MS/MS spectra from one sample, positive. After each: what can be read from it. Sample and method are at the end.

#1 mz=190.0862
130.064 [100][C9H8N+ (loss of C2H4O2)]  131.961 [11]  134.101 [11]  147.082 [5]  165.938 [9]  172.075 [36][C11H10NO+ (loss of H2O)]
Result: Tentatively Indole-3-propionic acid, O=C(O)CCc1c[nH]c2ccccc12 (C11H11NO2, [M+H]+). Class: Indoles and derivatives. Estimated probability 0.54. Elutes at 171 s.
Possible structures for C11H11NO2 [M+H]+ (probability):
  Indole-3-propionic acid, O=C(O)CCc1c[nH]c2ccccc12, p=0.54
  not listed, p=0.46

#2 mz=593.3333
136.075 [8][C8H10NO+]  211.122 [15]  225.139 [8][C15H17N2+]  285.160 [20][C17H21N2O2+]  343.165 [88][C19H23N2O4+]  344.172 [60][C19H24N2O4+•]  345.179 [20][C19H25N2O4+]  468.248 [12][C26H34N3O5+]
591.319 [39]  593.334 [100][precursor]
Result: Likely formula C33H44N4O6 ([M+H]+, ion C33H45N4O6+). Estimated probability 0.83. Elutes at 171 s.
Possible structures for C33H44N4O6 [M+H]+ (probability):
  CCC1=C(C)C(=O)NC1CC1=NC(=Cc2[nH]c(CC3NC(=O)C(CC)C3C)c(C)c2CCC(=O)O)C(CCC(=O)O)=C1C (in silico), p=0.12
  CCC=C(C)C(Cc1[nH]c(C=C2N=C(CC3NC(=O)C(C)=C3CC)C(C)=C2CCC(=O)O)c(CCC(=O)O)c1C)NC=O, p=0.04
  not listed, p=0.84

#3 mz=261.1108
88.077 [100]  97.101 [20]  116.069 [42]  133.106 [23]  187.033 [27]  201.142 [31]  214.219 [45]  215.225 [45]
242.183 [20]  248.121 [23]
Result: Ion formula probably C15H17O4+. A better scan would help confirm this. Elutes at 179 s.

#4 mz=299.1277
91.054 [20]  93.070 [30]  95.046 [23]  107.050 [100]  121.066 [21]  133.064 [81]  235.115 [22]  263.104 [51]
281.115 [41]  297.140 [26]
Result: The ion is C18H19O4+. Elutes at 183 s.

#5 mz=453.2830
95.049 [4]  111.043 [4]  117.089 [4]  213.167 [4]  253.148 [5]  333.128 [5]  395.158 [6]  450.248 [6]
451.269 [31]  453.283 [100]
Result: Unknown. Elutes at 183 s.

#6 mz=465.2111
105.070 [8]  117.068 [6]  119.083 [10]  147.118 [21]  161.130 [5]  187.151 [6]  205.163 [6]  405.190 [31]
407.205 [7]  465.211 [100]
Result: Precursor loses C2H4O2 to 405.190. Fragments with one fitting formula: 105.070 C8H9+. Elutes at 192 s.

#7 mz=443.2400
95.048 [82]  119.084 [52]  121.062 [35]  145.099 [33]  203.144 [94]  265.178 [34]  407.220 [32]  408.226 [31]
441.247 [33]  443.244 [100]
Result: Unknown. Elutes at 192 s.

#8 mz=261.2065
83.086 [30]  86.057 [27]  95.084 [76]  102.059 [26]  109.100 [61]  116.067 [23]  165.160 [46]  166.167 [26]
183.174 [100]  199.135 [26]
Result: Ion formula probably C14H29O4+. A better scan would help confirm this. Elutes at 198 s.

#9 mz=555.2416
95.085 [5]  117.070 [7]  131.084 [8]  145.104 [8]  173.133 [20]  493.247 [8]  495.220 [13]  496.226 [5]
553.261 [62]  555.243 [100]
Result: Precursor loses C2H4O2 to 495.220. Fragments with one fitting formula: 117.070 C9H9+, 95.085 C7H11+. Elutes at 201 s.

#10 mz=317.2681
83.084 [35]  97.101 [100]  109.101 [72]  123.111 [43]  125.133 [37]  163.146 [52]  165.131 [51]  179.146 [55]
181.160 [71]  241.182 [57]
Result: The ion is C18H37O4+. Much of the strong signal is not assigned to this ion. Elutes at 204 s.

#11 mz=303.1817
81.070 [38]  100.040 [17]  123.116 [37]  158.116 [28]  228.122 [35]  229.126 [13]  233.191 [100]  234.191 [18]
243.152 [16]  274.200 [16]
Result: Fragments with one fitting formula: 81.070 C6H9+. Elutes at 205 s.

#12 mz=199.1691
83.085 [15][C6H11+]  95.085 [9][C7H11+]  97.101 [18][C7H13+]  111.084 [16]  115.079 [6]  121.100 [16][C9H13+ (loss of C3H10O2)]  139.145 [7]  163.149 [100][C12H19+ (loss of 2 H2O)]
181.158 [62][C12H21O+ (loss of H2O)]  199.173 [6]
Result: Tentatively 5-Dodecanolide, CCCCCCCC1CCCC(=O)O1 (C12H22O2, [M+H]+). Class: Lactones. Estimated probability 0.68. Elutes at 210 s.
Possible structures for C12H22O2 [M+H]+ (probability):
  5-Dodecanolide, CCCCCCCC1CCCC(=O)O1, p=0.68
  gamma-Dodecalactone, CCCCCCCCC1CCC(=O)O1, p=0.05
  7-Hexyloxepan-2-one, CCCCCCC1CCCCC(=O)O1, p=0.05
  not listed, p=0.22

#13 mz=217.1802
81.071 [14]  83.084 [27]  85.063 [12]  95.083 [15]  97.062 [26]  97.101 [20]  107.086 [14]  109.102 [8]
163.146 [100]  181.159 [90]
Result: Ion formula probably C12H25O3+. Another ion of the same compound would help confirm this. Elutes at 210 s.

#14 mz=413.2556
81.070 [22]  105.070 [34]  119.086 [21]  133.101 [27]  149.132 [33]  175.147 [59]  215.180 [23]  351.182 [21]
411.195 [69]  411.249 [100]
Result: Fragments with one fitting formula: 149.132 C11H17+, 133.101 C10H13+, 119.086 C9H11+, 105.070 C8H9+, 81.070 C6H9+. Elutes at 214 s.

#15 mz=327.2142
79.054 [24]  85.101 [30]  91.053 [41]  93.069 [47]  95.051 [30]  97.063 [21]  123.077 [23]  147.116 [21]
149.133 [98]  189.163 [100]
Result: Fragments with one fitting formula: 93.069 C7H9+, 85.101 C6H13+, 79.054 C6H7+. Elutes at 220 s.

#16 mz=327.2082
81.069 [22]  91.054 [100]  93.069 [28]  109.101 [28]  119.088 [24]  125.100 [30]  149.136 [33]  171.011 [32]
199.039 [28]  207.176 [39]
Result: Fragments with one fitting formula: 109.101 C8H13+, 93.069 C7H9+, 91.054 C7H7+, 81.069 C6H9+. Elutes at 222 s.

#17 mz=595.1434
149.024 [98][C8H5O3+]  193.050 [100][C10H9O4+]  194.052 [14]  237.075 [52][C12H13O5+]  385.090 [67][C20H17O8+]  386.098 [14][C20H18O8+•]  429.117 [24][C22H21O9+]  517.370 [65]
577.134 [56][C30H25O12+ (loss of H2O)]  578.142 [14][C30H26O12+•]
Result: Tentatively O=C(O)c1ccc(C(=O)OCCOC(=O)c2ccc(C(=O)OCCOC(=O)c3ccc(C(=O)OCCO)cc3)cc2)cc1 (C30H26O13, [M+H]+). Estimated probability 0.58. Elutes at 223 s.
Possible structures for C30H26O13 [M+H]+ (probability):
  O=C(O)c1ccc(C(=O)OCCOC(=O)c2ccc(C(=O)OCCOC(=O)c3ccc(C(=O)OCCO)cc3)cc2)cc1, p=0.58
  not listed, p=0.42

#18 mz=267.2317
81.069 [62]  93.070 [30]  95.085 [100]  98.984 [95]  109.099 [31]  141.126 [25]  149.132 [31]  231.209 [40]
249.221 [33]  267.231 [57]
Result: The ion is C17H31O2+. Elutes at 223 s.

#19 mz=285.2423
79.055 [34][C6H7+]  81.070 [94][C6H9+]  83.084 [23]  93.069 [50][C7H9+]  95.086 [100][C7H11+]  96.089 [18]  107.085 [24][C8H11+]  109.100 [49]
121.100 [20][C9H13+]  231.212 [20]
Result: The ion is C17H33O3+. A better scan would help confirm this. Estimated probability 0.98. Elutes at 224 s.

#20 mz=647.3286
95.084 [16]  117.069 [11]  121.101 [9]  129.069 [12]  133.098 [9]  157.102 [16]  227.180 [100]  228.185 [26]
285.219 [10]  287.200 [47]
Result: Fragments with one fitting formula: 129.069 C10H9+, 121.101 C9H13+. Elutes at 229 s.

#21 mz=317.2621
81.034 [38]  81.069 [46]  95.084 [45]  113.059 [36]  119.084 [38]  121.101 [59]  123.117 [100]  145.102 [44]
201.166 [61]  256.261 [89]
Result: Fragments with one fitting formula: 81.069 C6H9+, 81.034 C5H5O+. Elutes at 229 s.

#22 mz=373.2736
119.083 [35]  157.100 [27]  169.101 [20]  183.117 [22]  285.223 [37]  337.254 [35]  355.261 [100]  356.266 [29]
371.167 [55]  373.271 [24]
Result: The ion is C24H37O3+. Elutes at 230 s.

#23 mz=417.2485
81.070 [19][C6H9+]  93.069 [23][C7H9+]  95.086 [28][C7H11+]  107.086 [21][C8H11+]  109.101 [17][C8H13+]  121.102 [54][C9H13+]  135.118 [28]  177.162 [100]
217.192 [14]  237.185 [23][C15H25O2+]
Result: Likely formula C21H36O8 ([M+H]+, ion C21H37O8+). Estimated probability 0.96. Elutes at 235 s.

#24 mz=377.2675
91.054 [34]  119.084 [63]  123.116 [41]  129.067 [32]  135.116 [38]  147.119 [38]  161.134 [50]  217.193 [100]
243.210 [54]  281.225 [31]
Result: Ion formula probably C23H37O4+. Much of the strong signal is not assigned to this ion. Elutes at 252 s.

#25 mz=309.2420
79.054 [32][C6H7+]  81.070 [85][C6H9+]  83.086 [18][C6H11+]  93.069 [42]  95.085 [100][C7H11+]  107.086 [29][C8H11+]  109.100 [39][C8H13+]  121.101 [33][C9H13+]
123.117 [21][C9H15+]  135.117 [26][C10H15+]
Result: A weak lead: MG 16:2, C19H34O4, [M+H-H2O]+. Estimated probability 0.56. Elutes at 256 s.

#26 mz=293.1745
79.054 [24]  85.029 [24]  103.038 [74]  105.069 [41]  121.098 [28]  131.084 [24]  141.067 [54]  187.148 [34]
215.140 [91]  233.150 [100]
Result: Likely formula C17H24O4 ([M+H]+, ion C17H25O4+). Much of the strong signal is not assigned to this ion. Elutes at 258 s.

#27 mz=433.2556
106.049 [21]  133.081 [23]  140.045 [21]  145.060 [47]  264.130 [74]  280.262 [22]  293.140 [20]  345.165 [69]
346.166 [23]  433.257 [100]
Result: Fragments with one fitting formula: 145.060 C5H9N2O3+, 140.045 C5H6N3O2+, 106.049 C3H8NO3+. Elutes at 262 s.

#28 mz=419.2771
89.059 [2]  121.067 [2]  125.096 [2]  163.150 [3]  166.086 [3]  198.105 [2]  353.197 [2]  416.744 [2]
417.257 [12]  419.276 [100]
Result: Unknown. Elutes at 265 s.

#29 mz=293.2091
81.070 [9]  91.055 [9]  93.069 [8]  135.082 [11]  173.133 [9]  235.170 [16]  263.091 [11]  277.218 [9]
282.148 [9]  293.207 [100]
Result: Fragments with one fitting formula: 81.070 C6H9+. Elutes at 270 s.

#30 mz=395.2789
81.034 [27][C5H5O+]  81.070 [10][C6H9+]  93.070 [9][C7H9+]  95.086 [9][C7H11+]  99.079 [25]  133.102 [10][C10H13+]  299.239 [13]  317.246 [100][C21H33O2+ (loss of C2H6O3)]
318.246 [10]  393.228 [12]
Result: Ion formula probably C23H39O5+. A better scan would help confirm this. Estimated probability 0.72. Elutes at 270 s.

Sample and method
Species: Homo sapiens
Acquired on: maXis
Preparation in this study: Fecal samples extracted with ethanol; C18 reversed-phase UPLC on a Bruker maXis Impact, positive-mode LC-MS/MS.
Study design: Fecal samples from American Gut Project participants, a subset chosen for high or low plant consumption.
Run details: method: C18 RP-UPLC, Bruker maXis Impact, positive mode; material: feces; extract: ethanol
Project: AGP high/low plant consumption subset
Accession: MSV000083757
